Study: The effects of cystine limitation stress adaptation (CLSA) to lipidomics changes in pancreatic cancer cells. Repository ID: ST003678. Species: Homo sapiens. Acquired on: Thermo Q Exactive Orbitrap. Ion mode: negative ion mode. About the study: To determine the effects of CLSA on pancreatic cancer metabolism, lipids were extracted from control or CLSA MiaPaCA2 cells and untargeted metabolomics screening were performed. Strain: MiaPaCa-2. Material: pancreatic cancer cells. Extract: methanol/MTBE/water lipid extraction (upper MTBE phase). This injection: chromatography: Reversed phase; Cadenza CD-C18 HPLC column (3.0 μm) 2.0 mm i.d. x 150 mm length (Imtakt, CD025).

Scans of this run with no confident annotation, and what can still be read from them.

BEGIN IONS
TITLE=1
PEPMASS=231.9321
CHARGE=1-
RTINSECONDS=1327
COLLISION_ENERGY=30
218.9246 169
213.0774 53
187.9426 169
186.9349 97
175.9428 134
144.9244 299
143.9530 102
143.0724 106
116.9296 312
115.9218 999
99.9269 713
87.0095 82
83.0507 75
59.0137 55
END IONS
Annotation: Reads as inorganic or metal-containing ion. Estimated probability 0.80.

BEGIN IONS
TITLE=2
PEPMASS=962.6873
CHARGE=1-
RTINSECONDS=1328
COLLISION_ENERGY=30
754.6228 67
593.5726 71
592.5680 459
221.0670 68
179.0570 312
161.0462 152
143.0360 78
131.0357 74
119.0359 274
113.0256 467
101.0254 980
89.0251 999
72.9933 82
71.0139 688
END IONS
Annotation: Small ions: 89.0251 C3H5O3-, 72.9933 C2HO3-, 71.0139 C3H3O2-. No confident formula. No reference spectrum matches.

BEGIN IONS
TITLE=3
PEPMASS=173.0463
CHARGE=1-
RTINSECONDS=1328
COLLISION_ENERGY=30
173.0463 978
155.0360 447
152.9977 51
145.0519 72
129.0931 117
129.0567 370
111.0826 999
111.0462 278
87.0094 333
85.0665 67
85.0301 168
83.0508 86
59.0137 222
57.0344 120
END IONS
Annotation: Ion formula C7H9O5-; adduct and structure open. Estimated probability 0.91.
Annotated peaks: 173.0463 = C7H9O5- precursor; 155.0360 = C7H7O4- (loss of H2O); 129.0567 = C6H9O3- (loss of CO2); 111.0462 = C6H7O2- (loss of CH2O3); 87.0094 = C3H3O3- (loss of C4H6O2); 85.0665 = C5H9O- (loss of C2O4); 85.0301 = C4H5O2- (loss of C3H4O3); 83.0508 = C5H7O- (loss of C2H2O4); 59.0137 = C2H3O2- (loss of C5H6O3); 57.0344 = C3H5O- (loss of C4H4O4)

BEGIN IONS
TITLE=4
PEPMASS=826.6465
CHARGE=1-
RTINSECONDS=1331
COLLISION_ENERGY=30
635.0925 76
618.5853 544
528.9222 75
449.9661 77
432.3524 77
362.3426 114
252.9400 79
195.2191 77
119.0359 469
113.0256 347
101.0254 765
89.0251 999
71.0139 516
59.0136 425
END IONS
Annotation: Small ions: 89.0251 C3H5O3-, 71.0139 C3H3O2-, 59.0136 C2H3O2-. No confident formula. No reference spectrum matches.

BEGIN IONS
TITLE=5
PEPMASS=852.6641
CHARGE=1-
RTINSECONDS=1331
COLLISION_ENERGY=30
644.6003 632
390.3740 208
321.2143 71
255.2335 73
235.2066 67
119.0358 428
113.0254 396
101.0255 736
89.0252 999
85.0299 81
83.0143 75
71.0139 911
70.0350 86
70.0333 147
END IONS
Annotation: Small ions: 89.0252 C3H5O3-, 85.0299 C4H5O2-, 83.0143 C4H3O2-, 71.0139 C3H3O2-. No confident formula. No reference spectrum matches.

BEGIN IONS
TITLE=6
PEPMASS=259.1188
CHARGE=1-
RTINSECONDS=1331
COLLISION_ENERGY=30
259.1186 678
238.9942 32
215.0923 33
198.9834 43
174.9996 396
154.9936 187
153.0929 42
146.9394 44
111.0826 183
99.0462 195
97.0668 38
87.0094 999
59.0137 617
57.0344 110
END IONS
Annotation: Ion formula probably C12H19O6-. Estimated probability 0.82.
Annotated peaks: 259.1186 = C12H19O6- precursor; 153.0929 = C9H13O2- (loss of C3H6O4); 111.0826 = C7H11O- (loss of C5H8O5); 99.0462 = C5H7O2- (loss of C7H12O4); 87.0094 = C3H3O3- (loss of C9H16O3); 59.0137 = C2H3O2-; 57.0344 = C3H5O-

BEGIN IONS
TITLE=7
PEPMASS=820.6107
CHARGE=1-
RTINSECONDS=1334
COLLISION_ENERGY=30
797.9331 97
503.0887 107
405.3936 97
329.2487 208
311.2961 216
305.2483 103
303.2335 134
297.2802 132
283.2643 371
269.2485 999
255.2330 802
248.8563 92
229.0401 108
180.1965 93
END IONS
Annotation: Likely the lipid PC 35:0 (C43H86NO8P, [M+HCOO]-). Estimated probability 0.75.
Annotated peaks: 329.2487 = C22H33O2-; 311.2961 = C20H39O2-; 305.2483 = C20H33O2-; 303.2335 = C20H31O2-; 297.2802 = C19H37O2-; 283.2643 = C18H35O2-; 269.2485 = C17H33O2-; 255.2330 = C16H31O2-

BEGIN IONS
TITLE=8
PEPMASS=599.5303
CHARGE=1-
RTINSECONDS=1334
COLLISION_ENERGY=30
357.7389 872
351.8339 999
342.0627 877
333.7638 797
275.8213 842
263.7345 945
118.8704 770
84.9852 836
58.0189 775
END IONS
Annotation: Reads as inorganic or metal-containing ion. Estimated probability 0.65.

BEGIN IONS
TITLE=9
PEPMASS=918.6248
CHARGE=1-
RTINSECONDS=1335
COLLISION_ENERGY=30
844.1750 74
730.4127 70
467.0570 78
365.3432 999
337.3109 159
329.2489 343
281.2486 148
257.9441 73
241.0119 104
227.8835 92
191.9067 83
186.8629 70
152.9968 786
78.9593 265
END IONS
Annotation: Ion formula probably C52H89NO10P-. Estimated probability 0.74.
Annotated peaks: 365.3432 = C24H45O2-; 337.3109 = C22H41O2-; 329.2489 = C22H33O2-; 281.2486 = C18H33O2-; 241.0119 = C6H10O8P-; 152.9968 = C3H6O5P-; 78.9593 = O3P-

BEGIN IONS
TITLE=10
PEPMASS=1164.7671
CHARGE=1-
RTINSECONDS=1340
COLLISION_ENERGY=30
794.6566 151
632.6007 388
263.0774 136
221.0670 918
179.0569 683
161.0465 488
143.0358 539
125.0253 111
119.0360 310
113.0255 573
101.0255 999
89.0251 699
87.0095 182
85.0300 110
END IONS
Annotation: Ion C60H110NO20-, likely [M+HCOO]- of C59H109NO18; structure open. Class: Sphingolipids. Estimated probability 0.94.
Chance of each structure for C59H109NO18 [M+HCOO]-: CCCCCCCCC=CCCCCCCCC(=O)NC(COC1OC(CO)C(OC2OC(CO)C(OC3OC(CO)C(O)C(O)C3O)C(O)C2O)C(O)C1O)C(O)C=CCCCCCCCCCCCCCCCCCC, p=0.10; CCCCCCCCCC=CCCCCCCCC(=O)NC(COC1OC(CO)C(OC2OC(CO)C(OC3OC(CO)C(O)C(O)C3O)C(O)C2O)C(O)C1O)C(O)C=CCCCCCCCCCCCCCCCCC, p=0.05; CCCCCCCCC=CCCCCCCCCCC(=O)NC(COC1OC(CO)C(OC2OC(CO)C(OC3OC(CO)C(O)C(O)C3O)C(O)C2O)C(O)C1O)C(O)C=CCCCCCCCCCCCCCCCC, p=0.04; CCCCCCCCCC=CCCCCCCCCCC(=O)NC(COC1OC(CO)C(OC2OC(CO)C(OC3OC(CO)C(O)C(O)C3O)C(O)C2O)C(O)C1O)C(O)C=CCCCCCCCCCCCCCCC, p=0.04; CCCCCC=CCCCCCCCC(=O)NC(COC1OC(CO)C(OC2OC(CO)C(OC3OC(CO)C(O)C(O)C3O)C(O)C2O)C(O)C1O)C(O)C=CCCCCCCCCCCCCCCCCCCCCC, p=0.04; other, p=0.73
Annotated peaks: 263.0774 = C10H15O8-; 221.0670 = C8H13O7-; 179.0569 = C6H11O6-; 161.0465 = C6H9O5-; 143.0358 = C6H7O4-; 125.0253 = C6H5O3-; 119.0360 = C4H7O4-; 101.0255 = C4H5O3-; 89.0251 = C3H5O3-; 87.0095 = C3H3O3-; 85.0300 = C4H5O2-

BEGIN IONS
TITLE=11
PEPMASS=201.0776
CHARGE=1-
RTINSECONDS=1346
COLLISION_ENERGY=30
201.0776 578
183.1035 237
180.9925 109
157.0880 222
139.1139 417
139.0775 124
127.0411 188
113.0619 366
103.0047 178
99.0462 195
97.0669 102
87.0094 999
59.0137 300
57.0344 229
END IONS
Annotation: Ion formula probably C9H13O5-. Estimated probability 0.85.
Annotated peaks: 201.0776 = C9H13O5- precursor; 157.0880 = C8H13O3- (loss of CO2); 139.0775 = C8H11O2- (loss of CH2O3); 127.0411 = C6H7O3- (loss of C3H6O2); 103.0047 = C3H3O4- (loss of C6H10O); 99.0462 = C5H7O2- (loss of C4H6O3); 97.0669 = C6H9O- (loss of C3H4O4); 87.0094 = C3H3O3- (loss of C6H10O2); 59.0137 = C2H3O2- (loss of C7H10O3); 57.0344 = C3H5O- (loss of C6H8O4)

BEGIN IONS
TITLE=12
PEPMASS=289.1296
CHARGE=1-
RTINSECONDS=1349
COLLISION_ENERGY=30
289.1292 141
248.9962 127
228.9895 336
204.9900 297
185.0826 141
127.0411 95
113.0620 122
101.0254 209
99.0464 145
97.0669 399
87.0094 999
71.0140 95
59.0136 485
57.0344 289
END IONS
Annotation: Ion formula probably C13H21O7-. Estimated probability 0.72.
Annotated peaks: 289.1292 = C13H21O7- precursor; 185.0826 = C9H13O4- (loss of C4H8O3); 127.0411 = C6H7O3- (loss of C7H14O4); 101.0254 = C4H5O3- (loss of C9H16O4); 97.0669 = C6H9O- (loss of C7H12O6); 87.0094 = C3H3O3-; 71.0140 = C3H3O2-; 59.0136 = C2H3O2-; 57.0344 = C3H5O-

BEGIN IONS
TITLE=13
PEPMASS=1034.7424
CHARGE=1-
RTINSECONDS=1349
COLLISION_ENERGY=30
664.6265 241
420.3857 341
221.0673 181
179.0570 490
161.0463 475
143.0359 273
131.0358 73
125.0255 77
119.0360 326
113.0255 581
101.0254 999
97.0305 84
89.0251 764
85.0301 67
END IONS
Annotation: Small ions: 89.0251 C3H5O3-, 85.0301 C4H5O2-. No confident formula. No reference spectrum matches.

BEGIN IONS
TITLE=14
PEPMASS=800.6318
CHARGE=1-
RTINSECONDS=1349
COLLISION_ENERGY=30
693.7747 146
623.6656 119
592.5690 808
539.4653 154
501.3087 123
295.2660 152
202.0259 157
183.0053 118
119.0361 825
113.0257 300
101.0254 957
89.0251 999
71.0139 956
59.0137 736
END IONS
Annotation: Small ions: 89.0251 C3H5O3-, 71.0139 C3H3O2-, 59.0137 C2H3O2-. No confident formula. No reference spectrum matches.

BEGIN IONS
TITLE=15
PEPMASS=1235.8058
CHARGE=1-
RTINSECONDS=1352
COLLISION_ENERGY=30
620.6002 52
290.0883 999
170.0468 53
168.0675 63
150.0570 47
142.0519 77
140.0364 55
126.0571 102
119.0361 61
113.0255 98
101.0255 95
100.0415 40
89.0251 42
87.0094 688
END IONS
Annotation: Ion C63H115N2O21-, likely [M-H]- of C63H116N2O21; structure open. Class: Sphingolipids. Estimated probability 0.94.
Chance of each structure for C63H116N2O21 [M-H]-: GM3 d18:1/22:0, CCCCCCCCCCCCCC=CC(O)C(COC1OC(CO)C(OC2OC(CO)C(O)C(OC3(C(=O)O)CC(O)C(NC(C)=O)C(C(O)C(O)CO)O3)C2O)C(O)C1O)NC(=O)CCCCCCCCCCCCCCCCCCCCC, p=0.20; GM3 d20:0/20:1, CCCCCCCCC=CCCCCCCCCCC(=O)NC(COC1OC(CO)C(OC2OC(CO)C(O)C(OC3(C(=O)O)CC(O)C(NC(C)=O)C(C(O)C(O)CO)O3)C2O)C(O)C1O)C(O)CCCCCCCCCCCCCCCCC, p=0.15; CCCCCCCCCCCCCCCCCC=CC(O)C(COC1OC(CO)C(OC2OC(CO)C(O)C(OC3(C(=O)O)CC(O)C(NC(C)=O)C(C(O)C(O)CO)O3)C2O)C(O)C1O)NC(=O)CCCCCCCCCCCCCCCCC, p=0.04; CCCCCCCCCCCCCCCCCCCC=CC(O)C(COC1OC(CO)C(OC2OC(CO)C(O)C(OC3(C(=O)O)CC(O)C(NC(C)=O)C(C(O)C(O)CO)O3)C2O)C(O)C1O)NC(=O)CCCCCCCCCCCCCCC, p=0.04; CCCCCCCCCCCC=CC(O)C(COC1OC(CO)C(OC2OC(CO)C(O)C(OC3(C(=O)O)CC(O)C(NC(C)=O)C(C(O)C(O)CO)O3)C2O)C(O)C1O)NC(=O)CCCCCCCCCCCCCCCCCCCCCCC, p=0.03; other, p=0.54
Annotated peaks: 290.0883 = C11H16NO8-; 170.0468 = C7H8NO4-; 168.0675 = C8H10NO3-; 150.0570 = C8H8NO2-; 142.0519 = C6H8NO3-; 140.0364 = C6H6NO3-; 126.0571 = C6H8NO2-; 119.0361 = C4H7O4-; 113.0255 = C5H5O3-; 101.0255 = C4H5O3-; 100.0415 = C4H6NO2-; 89.0251 = C3H5O3-; 87.0094 = C3H3O3-

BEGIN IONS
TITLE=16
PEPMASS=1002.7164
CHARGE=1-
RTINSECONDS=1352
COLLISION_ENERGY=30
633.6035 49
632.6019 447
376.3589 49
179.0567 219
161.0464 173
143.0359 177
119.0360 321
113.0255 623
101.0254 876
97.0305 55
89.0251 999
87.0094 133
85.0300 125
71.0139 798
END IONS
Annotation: Small ions: 89.0251 C3H5O3-, 87.0094 C3H3O3-, 85.0300 C4H5O2-, 71.0139 C3H3O2-. No confident formula. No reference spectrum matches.

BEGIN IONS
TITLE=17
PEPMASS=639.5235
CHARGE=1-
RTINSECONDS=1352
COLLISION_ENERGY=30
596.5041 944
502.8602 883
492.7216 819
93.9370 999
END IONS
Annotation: Reads as inorganic or metal-containing ion. Estimated probability 0.65.

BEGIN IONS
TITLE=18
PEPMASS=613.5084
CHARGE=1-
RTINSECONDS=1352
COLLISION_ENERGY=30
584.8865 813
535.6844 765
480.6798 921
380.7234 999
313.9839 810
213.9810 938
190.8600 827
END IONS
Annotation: Reads as inorganic or metal-containing ion. Estimated probability 0.65.

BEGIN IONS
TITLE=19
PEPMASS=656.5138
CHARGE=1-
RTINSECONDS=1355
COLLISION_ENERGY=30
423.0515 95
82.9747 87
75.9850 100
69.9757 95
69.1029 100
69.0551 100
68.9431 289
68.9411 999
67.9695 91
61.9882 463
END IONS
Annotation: Reads as inorganic or metal-containing ion. Estimated probability 0.65.

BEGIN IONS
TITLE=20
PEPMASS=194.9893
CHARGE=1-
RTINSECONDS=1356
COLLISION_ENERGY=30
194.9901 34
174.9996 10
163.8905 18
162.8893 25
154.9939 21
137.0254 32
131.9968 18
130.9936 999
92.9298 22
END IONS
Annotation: Ion formula probably C4HF6O2-. Another ion of the same compound would help confirm this. Estimated probability 0.59.
Annotated peaks: 194.9901 = C4HF6O2- precursor; 130.9936 = C3F5- (loss of CHFO2)

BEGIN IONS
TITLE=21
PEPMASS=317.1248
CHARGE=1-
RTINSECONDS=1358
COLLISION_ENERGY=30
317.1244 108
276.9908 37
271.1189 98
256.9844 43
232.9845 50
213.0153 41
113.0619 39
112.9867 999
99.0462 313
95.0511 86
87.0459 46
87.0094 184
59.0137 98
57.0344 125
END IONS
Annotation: Ion formula C14H21O8-; adduct and structure open. A better scan would help confirm this.

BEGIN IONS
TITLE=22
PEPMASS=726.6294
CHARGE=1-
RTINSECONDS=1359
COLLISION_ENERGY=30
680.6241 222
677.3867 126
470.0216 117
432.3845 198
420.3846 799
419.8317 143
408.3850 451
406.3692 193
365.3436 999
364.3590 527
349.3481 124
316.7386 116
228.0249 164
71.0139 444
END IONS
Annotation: Precursor loses CH2O2 to 680.6241. Small ions: 71.0139 C3H3O2-. No confident formula. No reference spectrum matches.

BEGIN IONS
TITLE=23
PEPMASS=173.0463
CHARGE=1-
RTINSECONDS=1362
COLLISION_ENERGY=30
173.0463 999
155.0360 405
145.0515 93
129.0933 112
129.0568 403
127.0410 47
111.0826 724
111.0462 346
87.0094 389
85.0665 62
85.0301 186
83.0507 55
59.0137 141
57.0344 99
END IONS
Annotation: Ion formula C7H9O5-; adduct and structure open. Estimated probability 0.91.
Annotated peaks: 173.0463 = C7H9O5- precursor; 155.0360 = C7H7O4- (loss of H2O); 145.0515 = C6H9O4- (loss of CO); 129.0568 = C6H9O3- (loss of CO2); 127.0410 = C6H7O3- (loss of CH2O2); 111.0462 = C6H7O2- (loss of CH2O3); 87.0094 = C3H3O3- (loss of C4H6O2); 85.0665 = C5H9O- (loss of C2O4); 85.0301 = C4H5O2- (loss of C3H4O3); 83.0507 = C5H7O- (loss of C2H2O4); 59.0137 = C2H3O2- (loss of C5H6O3); 57.0344 = C3H5O- (loss of C4H4O4)

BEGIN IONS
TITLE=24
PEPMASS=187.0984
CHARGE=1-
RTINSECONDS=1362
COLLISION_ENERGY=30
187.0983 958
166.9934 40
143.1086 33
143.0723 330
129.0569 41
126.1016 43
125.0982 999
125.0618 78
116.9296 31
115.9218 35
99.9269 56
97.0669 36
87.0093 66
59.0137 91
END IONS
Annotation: Ion formula probably C9H15O4-. The call may need more than this one scan. Estimated probability 0.66.
Annotated peaks: 187.0983 = C9H15O4- precursor; 143.0723 = C7H11O3- (loss of C2H4O); 125.0982 = C8H13O- (loss of CH2O3); 125.0618 = C7H9O2- (loss of C2H6O2); 87.0093 = C3H3O3- (loss of C6H12O); 59.0137 = C2H3O2- (loss of C7H12O2)

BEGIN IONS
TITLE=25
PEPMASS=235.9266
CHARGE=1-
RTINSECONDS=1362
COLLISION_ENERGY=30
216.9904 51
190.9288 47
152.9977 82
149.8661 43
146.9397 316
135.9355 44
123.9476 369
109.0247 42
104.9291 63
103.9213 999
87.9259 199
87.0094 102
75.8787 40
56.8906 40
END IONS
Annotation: Reads as inorganic or metal-containing ion. Estimated probability 0.80.

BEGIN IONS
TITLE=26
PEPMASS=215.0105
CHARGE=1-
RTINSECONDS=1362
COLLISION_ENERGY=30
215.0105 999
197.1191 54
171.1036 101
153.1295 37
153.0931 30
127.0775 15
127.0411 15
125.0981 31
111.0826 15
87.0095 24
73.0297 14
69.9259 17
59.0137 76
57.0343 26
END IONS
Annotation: Small ions: 87.0095 C3H3O3-, 73.0297 C3H5O2-, 59.0137 C2H3O2-, 57.0343 C3H5O-. No confident formula. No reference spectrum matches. The spectrum may be mixed.

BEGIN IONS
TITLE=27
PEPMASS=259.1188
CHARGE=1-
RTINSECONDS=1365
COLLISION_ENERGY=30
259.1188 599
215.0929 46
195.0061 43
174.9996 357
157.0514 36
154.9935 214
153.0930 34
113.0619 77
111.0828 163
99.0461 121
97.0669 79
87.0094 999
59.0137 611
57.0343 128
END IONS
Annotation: Ion formula probably C12H19O6-. Estimated probability 0.82.
Annotated peaks: 259.1188 = C12H19O6- precursor; 215.0929 = C10H15O5- (loss of C2H4O); 99.0461 = C5H7O2- (loss of C7H12O4); 97.0669 = C6H9O- (loss of C6H10O5); 87.0094 = C3H3O3- (loss of C9H16O3); 59.0137 = C2H3O2-; 57.0343 = C3H5O-

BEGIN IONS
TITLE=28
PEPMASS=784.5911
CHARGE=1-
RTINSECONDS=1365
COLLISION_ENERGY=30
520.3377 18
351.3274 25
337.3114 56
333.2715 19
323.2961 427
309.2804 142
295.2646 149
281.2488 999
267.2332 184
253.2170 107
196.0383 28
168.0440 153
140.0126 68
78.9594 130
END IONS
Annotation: Ion formula probably C44H83NO8P-.
Annotated peaks: 337.3114 = C22H41O2-; 323.2961 = C21H39O2-; 309.2804 = C20H37O2-; 295.2646 = C19H35O2-; 281.2488 = C18H33O2-; 267.2332 = C17H31O2-; 253.2170 = C16H29O2-; 168.0440 = C4H11NO4P-; 140.0126 = C2H7NO4P-; 78.9594 = O3P-

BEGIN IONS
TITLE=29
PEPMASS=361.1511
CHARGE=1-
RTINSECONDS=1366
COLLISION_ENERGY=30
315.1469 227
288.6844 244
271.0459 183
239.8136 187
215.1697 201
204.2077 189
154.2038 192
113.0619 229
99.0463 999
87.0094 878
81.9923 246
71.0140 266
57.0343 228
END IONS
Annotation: Ion formula probably C16H25O9-.
